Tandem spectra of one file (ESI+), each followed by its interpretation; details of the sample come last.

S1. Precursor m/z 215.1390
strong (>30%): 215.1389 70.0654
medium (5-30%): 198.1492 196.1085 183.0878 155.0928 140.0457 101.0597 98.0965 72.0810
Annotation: Likely formula C10H18N2O3 ([M+H]+, ion C10H19N2O3+). Likely class: Carboxylic acids and derivatives. Confidence 0.78. tR 23 s.
Peak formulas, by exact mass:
70.0654 = C4H8N+
72.0810 = C4H10N+
98.0965 = C6H12N+
101.0597 = C5H9O2+
215.1389 = C10H19N2O3+ (precursor)

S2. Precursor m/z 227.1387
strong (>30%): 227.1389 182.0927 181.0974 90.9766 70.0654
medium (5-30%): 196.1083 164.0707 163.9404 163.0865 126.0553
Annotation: Composition C11H19N2O3+; not identified further. A better scan would help confirm this. tR 47 s.

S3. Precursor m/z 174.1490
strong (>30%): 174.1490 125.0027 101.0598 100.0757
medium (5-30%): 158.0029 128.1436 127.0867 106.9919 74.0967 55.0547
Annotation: Likely formula C9H19NO2 ([M+H]+, ion C9H20NO2+). Confidence 0.84. tR 32 s.
Peak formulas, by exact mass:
55.0547 = C4H7+
74.0967 = C4H12N+
100.0757 = C5H10NO+
101.0598 = C5H9O2+
128.1436 = C8H18N+
174.1490 = C9H20NO2+ (precursor)

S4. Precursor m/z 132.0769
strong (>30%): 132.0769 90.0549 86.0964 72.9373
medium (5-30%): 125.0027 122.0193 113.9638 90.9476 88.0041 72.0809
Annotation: [M+H]+ of C4H9N3O2; best candidate, uncertain: Creatine, CN(CC(=O)O)C(=N)N. tR 26 s.

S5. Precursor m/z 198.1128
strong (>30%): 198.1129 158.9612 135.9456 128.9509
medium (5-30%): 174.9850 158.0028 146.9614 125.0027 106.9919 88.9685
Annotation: Ion formula probably C10H16NO3+. Some main peaks are unassigned, so the spectrum may be mixed. tR 43 s.

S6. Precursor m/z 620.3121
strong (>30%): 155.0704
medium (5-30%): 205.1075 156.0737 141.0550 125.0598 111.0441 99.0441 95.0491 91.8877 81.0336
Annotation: Likely formula C25H46O16 ([M+NH4]+, ion C25H50NO16+). Likely class: Organooxygen compounds. Confidence 0.88. tR 167 s.
Structure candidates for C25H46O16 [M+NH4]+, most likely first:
0.04 COCC1OC(OC2C(COC)OC(OC)C(OC)C2OC)C(OC)C(OC)C1OC1OC(CO)C(O)C(O)C1O
0.04 COCC1OC(CO)C(OCC2OC(CO)C(COCC3OC(CO)C(COC)C(O)C3O)C(O)C2O)C(O)C1O
0.03 COCC1OC(O)C(OC)C(OC)C1OC1OC(COC)C(OC2OC(CO)C(O)C(OC)C2O)C(OC)C1OC (in silico)
0.89 none of these
Peak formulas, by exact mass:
81.0336 = C5H5O+
95.0491 = C6H7O+
99.0441 = C5H7O2+
111.0441 = C6H7O2+
125.0598 = C7H9O2+
141.0550 = C7H9O3+
155.0704 = C8H11O3+
205.1075 = C9H17O5+

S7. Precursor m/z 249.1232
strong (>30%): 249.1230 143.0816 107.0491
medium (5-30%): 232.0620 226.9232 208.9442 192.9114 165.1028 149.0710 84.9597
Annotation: Ion formula probably C13H17N2O3+. Confidence 0.79. tR 31 s.
Peak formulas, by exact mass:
107.0491 = C7H7O+
143.0816 = C6H11N2O2+
149.0710 = C8H9N2O+
165.1028 = C9H13N2O+
249.1230 = C13H17N2O3+ (precursor)

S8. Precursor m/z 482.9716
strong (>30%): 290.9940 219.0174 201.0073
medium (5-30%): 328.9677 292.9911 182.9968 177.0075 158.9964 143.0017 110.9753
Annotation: Likely metal adduct ion. Confidence 0.55. tR 145 s.

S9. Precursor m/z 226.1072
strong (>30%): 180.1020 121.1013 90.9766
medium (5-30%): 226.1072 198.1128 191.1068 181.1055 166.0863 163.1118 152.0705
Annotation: Likely formula C11H15NO4 ([M+H]+, ion C11H16NO4+). Confidence 0.73. tR 156 s.
Peak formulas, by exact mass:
121.1013 = C9H13+
152.0705 = C8H10NO2+
166.0863 = C9H12NO2+
180.1020 = C10H14NO2+
198.1128 = C10H16NO3+
226.1072 = C11H16NO4+ (precursor)

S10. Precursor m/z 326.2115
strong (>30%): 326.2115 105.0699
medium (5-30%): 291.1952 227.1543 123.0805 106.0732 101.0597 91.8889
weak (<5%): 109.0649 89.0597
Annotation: Ion formula probably C21H28NO2+. Confidence 0.68. tR 201 s.
Peak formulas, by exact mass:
101.0597 = C5H9O2+
105.0699 = C8H9+
109.0649 = C7H9O+
123.0805 = C8H11O+
326.2115 = C21H28NO2+ (precursor)

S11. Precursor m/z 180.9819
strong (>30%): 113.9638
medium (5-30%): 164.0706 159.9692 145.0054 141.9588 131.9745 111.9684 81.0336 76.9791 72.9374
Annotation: Ion formula probably C6H7Cl2O2+. Confidence 0.50. tR 144 s.
Structure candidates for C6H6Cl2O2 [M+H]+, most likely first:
0.25 1,6-dichlorohex-3-ene-2,5-dione, O=C(C=CC(=O)CCl)CCl
0.75 none of these
Peak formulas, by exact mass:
76.9791 = C2H2ClO+
81.0336 = C5H5O+
145.0054 = C6H6ClO2+

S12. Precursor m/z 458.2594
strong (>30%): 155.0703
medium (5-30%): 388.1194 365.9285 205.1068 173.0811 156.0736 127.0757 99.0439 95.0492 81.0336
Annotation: Likely formula C19H36O11 ([M+NH4]+, ion C19H40NO11+). Confidence 0.81. tR 133 s.
Structure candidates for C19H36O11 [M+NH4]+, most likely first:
0.18 COCC1OC(OC2(COC)OC(CO)C(OC)C2OC)C(OC)C(OC)C1OC
0.10 COCC1OC(O)C(OC)C(OC)C1OC1OC(COC)C(OC)C(OC)C1OC
0.06 COCC1OC(OC2C(COC)OC(OC)C(OC)C2OC)C(OC)C(OC)C1O
0.05 COCC1OC(COC)(OC2OC(OC)C(OC)C(OC)C2OC)C(OC)C1OC
0.05 COCC1OC(COC)(OC2OC(CO)C(OC)C(OC)C2OC)C(OC)C1OC
0.56 none of these
Peak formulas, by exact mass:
81.0336 = C5H5O+
95.0492 = C6H7O+
99.0439 = C5H7O2+
127.0757 = C7H11O2+
155.0703 = C8H11O3+
173.0811 = C8H13O4+
205.1068 = C9H17O5+

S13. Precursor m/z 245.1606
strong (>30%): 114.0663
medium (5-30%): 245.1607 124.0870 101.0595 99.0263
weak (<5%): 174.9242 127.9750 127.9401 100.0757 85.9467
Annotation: Ranked ion formulas (unconfirmed): C10H21N4O3+ 0.55. If right, neutral C10H20N4O3, [M+H]+. Under C10H21N4O3+: main product ions: 124.0870 C6H10N3+, 114.0663 C4H8N3O+, 101.0595 C5H9O2+, 100.0757 C5H10NO+. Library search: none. tR 78 s.

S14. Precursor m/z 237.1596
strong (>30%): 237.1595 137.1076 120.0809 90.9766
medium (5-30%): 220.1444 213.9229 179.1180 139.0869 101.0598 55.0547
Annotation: Likely formula C13H20N2O2 ([M+H]+, ion C13H21N2O2+). Confidence 0.73. tR 36 s.
Peak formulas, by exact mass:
55.0547 = C4H7+
101.0598 = C5H9O2+
120.0809 = C8H10N+
137.1076 = C8H13N2+
139.0869 = C7H11N2O+
179.1180 = C10H15N2O+
237.1595 = C13H21N2O2+ (precursor)

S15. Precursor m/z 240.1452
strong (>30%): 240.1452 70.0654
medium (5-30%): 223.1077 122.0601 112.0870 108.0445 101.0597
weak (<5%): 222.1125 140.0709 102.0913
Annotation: Ranked ion formulas (unconfirmed): C10H18N5O2+ 0.67. Under C10H18N5O2+: peaks explained: 140.0709 C7H10NO2+, 122.0601 C7H8NO+, 112.0870 C5H10N3+, 108.0445 C6H6NO+, 102.0913 C5H12NO+, 101.0597 C5H9O2+, 70.0654 C4H8N+. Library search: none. tR 29 s.

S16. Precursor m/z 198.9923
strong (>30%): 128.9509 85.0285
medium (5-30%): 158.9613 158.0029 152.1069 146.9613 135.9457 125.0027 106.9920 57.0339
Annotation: Low-mass fragments fit 57.0339 C3H5O+. Formula: undetermined. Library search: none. tR 145 s.

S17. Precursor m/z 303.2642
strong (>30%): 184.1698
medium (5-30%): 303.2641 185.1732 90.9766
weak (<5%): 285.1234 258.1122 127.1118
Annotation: Likely formula C16H35N2O3 ([M]+, ion C16H35N2O3+). Confidence 0.80. tR 180 s.
Structure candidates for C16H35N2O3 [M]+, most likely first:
0.51 CCCCCCCC(=O)NCCC[N+](C)(C)CC(O)CO
0.49 none of these
Peak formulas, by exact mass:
127.1118 = C8H15O+
184.1698 = C11H22NO+
303.2641 = C16H35N2O3+ (precursor)

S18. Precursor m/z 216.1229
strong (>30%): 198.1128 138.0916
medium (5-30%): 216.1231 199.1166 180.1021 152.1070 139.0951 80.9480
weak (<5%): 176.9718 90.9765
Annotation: Likely formula C10H17NO4 ([M+H]+, ion C10H18NO4+). Confidence 0.89. tR 43 s.
Structure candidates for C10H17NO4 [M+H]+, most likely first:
0.19 2-(cyclopentylamino)pentanedioic acid, O=C(O)CCC(NC1CCCC1)C(=O)O
0.81 none of these
Peak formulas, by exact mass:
138.0916 = C8H12NO+
152.1070 = C9H14NO+
180.1021 = C10H14NO2+
198.1128 = C10H16NO3+
216.1231 = C10H18NO4+ (precursor)

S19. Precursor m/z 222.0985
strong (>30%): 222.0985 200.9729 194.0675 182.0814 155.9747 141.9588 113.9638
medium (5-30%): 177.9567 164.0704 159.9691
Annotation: Precursor loses C2H4 to 194.0675. Formula: undetermined. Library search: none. tR 140 s.

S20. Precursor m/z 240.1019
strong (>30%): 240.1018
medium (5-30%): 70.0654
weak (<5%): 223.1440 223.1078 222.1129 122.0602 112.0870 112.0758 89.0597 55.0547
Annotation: Low-mass fragments fit 122.0602 C7H8NO+, 112.0870 C5H10N3+, 89.0597 C4H9O2+, 70.0654 C4H8N+, 55.0547 C4H7+. Formula: undetermined. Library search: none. tR 31 s.

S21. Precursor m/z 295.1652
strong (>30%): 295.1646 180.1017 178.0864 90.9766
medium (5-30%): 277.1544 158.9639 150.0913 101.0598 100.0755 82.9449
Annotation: Likely formula C15H22N2O4 ([M+H]+, ion C15H23N2O4+). A better scan would help confirm this. Confidence 0.88. tR 138 s.
Peak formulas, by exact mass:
100.0755 = C5H10NO+
101.0598 = C5H9O2+
150.0913 = C9H12NO+
178.0864 = C10H12NO2+
180.1017 = C10H14NO2+
277.1544 = C15H21N2O3+
295.1646 = C15H23N2O4+ (precursor)

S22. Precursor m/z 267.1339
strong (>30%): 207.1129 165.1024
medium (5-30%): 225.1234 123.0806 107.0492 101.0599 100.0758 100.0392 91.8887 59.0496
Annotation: Ion formula probably C13H19N2O4+. Confidence 0.59. tR 164 s.
Peak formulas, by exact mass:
59.0496 = C3H7O+
100.0392 = C4H6NO2+
100.0758 = C5H10NO+
101.0599 = C5H9O2+
107.0492 = C7H7O+
123.0806 = C8H11O+
165.1024 = C9H13N2O+
207.1129 = C11H15N2O2+
225.1234 = C11H17N2O3+

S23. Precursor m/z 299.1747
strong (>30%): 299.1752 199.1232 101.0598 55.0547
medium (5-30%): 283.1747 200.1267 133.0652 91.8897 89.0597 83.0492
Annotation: Low-mass fragments fit 101.0598 C5H9O2+, 89.0597 C4H9O2+, 83.0492 C5H7O+, 55.0547 C4H7+. Ranked ion formulas (unconfirmed): C18H23N2O2+ 0.37. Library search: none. tR 173 s.

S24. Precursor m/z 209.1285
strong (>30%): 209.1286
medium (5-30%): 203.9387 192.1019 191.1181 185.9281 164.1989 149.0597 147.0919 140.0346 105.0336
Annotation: Ion formula probably C11H17N2O2+. tR 73 s.

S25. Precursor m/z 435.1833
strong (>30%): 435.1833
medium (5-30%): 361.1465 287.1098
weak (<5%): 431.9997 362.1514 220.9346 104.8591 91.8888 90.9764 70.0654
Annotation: Likely formula C17H32O11 ([M+Na]+, ion C17H32NaO11+). This ion alone may not settle the call. Confidence 0.87. tR 133 s.
Peak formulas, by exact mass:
287.1098 = C11H20NaO7+
361.1465 = C14H26NaO9+
435.1833 = C17H32NaO11+ (precursor)

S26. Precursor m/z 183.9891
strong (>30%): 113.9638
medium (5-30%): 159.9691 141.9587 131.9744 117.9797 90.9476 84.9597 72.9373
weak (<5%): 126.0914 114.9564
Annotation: Likely inorganic or metal-containing ion. Confidence 0.80. tR 48 s.

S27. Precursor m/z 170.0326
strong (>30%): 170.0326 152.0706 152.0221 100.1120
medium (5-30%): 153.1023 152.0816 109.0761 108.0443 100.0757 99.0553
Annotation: Precursor loses H2O to 152.0221. Formula: undetermined. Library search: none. tR 16 s.

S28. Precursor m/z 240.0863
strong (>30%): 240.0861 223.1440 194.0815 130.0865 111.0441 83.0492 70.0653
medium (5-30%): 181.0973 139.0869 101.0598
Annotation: Ion formula probably C11H14NO5+. tR 22 s.

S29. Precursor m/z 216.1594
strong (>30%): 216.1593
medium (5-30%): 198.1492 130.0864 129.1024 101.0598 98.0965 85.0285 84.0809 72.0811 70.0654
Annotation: Likely formula C11H21NO3 ([M+H]+, ion C11H22NO3+). Confidence 0.83. tR 22 s.
Peak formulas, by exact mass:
70.0654 = C4H8N+
72.0811 = C4H10N+
84.0809 = C5H10N+
85.0285 = C4H5O2+
98.0965 = C6H12N+
101.0598 = C5H9O2+
130.0864 = C6H12NO2+
198.1492 = C11H20NO2+
216.1593 = C11H22NO3+ (precursor)

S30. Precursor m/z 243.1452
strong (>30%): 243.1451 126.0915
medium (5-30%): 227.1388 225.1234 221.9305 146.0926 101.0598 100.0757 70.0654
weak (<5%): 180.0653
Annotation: Ion formula probably C10H19N4O3+. This ion alone may not settle the call. Confidence 0.81. tR 27 s.
Peak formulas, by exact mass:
70.0654 = C4H8N+
100.0757 = C5H10NO+
101.0598 = C5H9O2+
126.0915 = C7H12NO+
146.0926 = C5H12N3O2+
243.1451 = C10H19N4O3+ (precursor)

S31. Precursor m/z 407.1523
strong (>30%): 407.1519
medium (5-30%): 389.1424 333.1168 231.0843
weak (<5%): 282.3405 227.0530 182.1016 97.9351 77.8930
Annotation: Ion formula probably C15H28NaO11+. Confidence 0.74. tR 29 s.
Peak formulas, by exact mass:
227.0530 = C8H12NaO6+
231.0843 = C8H16NaO6+
333.1168 = C12H22NaO9+
389.1424 = C15H26NaO10+
407.1519 = C15H28NaO11+ (precursor)

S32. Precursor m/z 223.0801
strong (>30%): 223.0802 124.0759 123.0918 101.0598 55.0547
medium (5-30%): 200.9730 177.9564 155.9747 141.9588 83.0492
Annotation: Low-mass fragments fit 101.0598 C5H9O2+, 83.0492 C5H7O+, 55.0547 C4H7+. Formula: undetermined. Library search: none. tR 22 s.

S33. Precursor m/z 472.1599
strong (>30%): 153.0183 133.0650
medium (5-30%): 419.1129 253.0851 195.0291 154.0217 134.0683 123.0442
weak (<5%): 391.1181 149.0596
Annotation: Ion formula probably C24H26NO9+. Confidence 0.58. tR 202 s.
Peak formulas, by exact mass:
123.0442 = C7H7O2+
133.0650 = C9H9O+
149.0596 = C9H9O2+
153.0183 = C7H5O4+
195.0291 = C9H7O5+
391.1181 = C23H19O6+
419.1129 = C24H19O7+

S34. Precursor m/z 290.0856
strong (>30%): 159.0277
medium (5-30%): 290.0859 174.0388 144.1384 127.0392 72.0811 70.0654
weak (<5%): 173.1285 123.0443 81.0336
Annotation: Likely formula C10H13N5O4 ([M+Na]+, ion C10H13N5NaO4+). Confidence 0.72. tR 22 s.
Structure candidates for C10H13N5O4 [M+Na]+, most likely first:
0.10 2'-Deoxyguanosine, N=c1nc(O)c2ncn(C3CC(O)C(CO)O3)c2[nH]1
0.04 8-Oxo-2-deoxyadenosine, Nc1ncnc2c1[nH]c(=O)n2C1CC(O)C(CO)O1
0.03 Nc1nc(=O)c2ncn(C3OC(CO)CC3O)c2[nH]1
0.83 none of these
Peak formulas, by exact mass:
70.0654 = C4H8N+
72.0811 = C4H10N+
127.0392 = C6H7O3+
159.0277 = C5H4N4NaO+
174.0388 = C5H5N5NaO+
290.0859 = C10H13N5NaO4+ (precursor)

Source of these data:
Organism: Homo sapiens
Acquired on: Q Exactive
Clinical group: schizophrenia
Material: stool
Method: positive mode, Q Exactive
Data set: Schizophrenia and aging study
MassIVE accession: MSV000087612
